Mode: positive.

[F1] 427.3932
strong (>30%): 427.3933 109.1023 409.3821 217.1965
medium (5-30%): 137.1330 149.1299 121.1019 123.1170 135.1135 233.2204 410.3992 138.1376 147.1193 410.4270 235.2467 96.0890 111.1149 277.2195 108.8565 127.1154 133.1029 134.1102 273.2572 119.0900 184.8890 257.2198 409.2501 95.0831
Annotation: Ion formula C30H51O+; adduct and structure open. Some main peaks are unassigned, so the spectrum may be mixed. Eluted at 9.7 min.

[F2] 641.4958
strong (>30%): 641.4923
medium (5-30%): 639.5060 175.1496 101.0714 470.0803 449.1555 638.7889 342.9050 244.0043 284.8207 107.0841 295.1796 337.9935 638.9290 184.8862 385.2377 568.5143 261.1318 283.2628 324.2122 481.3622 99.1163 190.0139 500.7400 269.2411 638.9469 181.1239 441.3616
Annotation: By mass alone: 101.0714 C4H9N2O+, 99.1163 C7H15+. Eluted at 9.8 min.

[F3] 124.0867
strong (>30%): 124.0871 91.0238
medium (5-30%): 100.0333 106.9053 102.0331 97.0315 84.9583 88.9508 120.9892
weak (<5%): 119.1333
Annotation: Tentative composition C6H10N3+. May be an in-source fragment. Eluted at 10.0 min.

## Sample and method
Organism: Homo sapiens
Instrument: maXis
Study design: Skin swabs from a single volunteer were collected at psoriasis lesions and at nearby healthy skin to compare skin metabolites. The design is a pilot observational comparison of lesional versus healthy skin, with blanks and empty swabs.
Extract: ethanol-water (1:1)
Clinical group: healthy
Material: skin swab
Method: C18 reverse phase, ESI positive, maXis
Project: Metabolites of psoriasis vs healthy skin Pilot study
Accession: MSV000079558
